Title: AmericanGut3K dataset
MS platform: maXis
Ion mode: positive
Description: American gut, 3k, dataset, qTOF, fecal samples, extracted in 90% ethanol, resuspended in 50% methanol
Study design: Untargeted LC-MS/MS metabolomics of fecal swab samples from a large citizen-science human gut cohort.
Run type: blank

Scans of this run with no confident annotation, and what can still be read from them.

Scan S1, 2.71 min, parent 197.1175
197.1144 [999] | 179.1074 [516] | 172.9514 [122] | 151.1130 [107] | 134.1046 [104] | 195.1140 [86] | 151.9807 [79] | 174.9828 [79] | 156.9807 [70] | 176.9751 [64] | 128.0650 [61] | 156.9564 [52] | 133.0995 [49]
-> Precursor loses H2O to 179.1074. Tentative formulas, best first: C11H17O3+ (score 0.64, explains 19%). The first would be C11H16O3 as [M+H]+. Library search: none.

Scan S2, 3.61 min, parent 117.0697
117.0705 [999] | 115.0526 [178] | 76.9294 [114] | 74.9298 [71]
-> The ion is C9H9+. A better scan would help confirm this.

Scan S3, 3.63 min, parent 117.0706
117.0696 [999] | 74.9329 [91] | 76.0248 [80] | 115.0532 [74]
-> The ion is C9H9+. A better scan would help confirm this.

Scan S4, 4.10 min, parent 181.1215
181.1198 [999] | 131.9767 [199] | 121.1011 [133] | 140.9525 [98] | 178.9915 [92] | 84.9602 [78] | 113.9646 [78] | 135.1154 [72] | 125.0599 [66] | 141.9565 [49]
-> Precursor loses CH2O2 to 135.1154, C4H8 to 125.0599, C2H4O2 to 121.1011. Low-mass fragments fit 125.0599 C7H9O2+, 121.1011 C9H13+. No formula scored well. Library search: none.

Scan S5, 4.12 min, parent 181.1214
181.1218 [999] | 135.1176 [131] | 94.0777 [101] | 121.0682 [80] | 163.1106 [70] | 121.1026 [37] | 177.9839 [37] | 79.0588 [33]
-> Precursor loses H2O to 163.1106. The ion is C11H17O2+. A better scan would help confirm this.

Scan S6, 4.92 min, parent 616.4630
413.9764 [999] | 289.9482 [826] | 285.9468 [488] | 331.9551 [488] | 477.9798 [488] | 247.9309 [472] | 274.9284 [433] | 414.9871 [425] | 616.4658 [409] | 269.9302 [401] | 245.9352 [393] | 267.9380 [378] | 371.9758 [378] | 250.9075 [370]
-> Best ion formula, uncertain: C30H66NO11+. A better scan would help confirm this. Much of the strong signal is not assigned to this ion.

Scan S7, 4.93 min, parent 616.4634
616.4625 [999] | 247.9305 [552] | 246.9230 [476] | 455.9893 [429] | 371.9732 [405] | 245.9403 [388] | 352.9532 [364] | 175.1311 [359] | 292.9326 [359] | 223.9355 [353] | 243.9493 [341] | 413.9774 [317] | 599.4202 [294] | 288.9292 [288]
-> The ion is C30H66NO11+. A better scan would help confirm this. Much of the strong signal is not assigned to this ion.

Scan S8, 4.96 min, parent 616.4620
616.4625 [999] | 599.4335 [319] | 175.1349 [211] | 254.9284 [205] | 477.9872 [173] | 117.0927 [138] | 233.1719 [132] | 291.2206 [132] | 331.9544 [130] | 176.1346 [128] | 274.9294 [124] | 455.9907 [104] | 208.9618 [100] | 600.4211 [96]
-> Precursor loses NH3 to 599.4335. The ion is C30H66NO11+. A better scan would help confirm this.
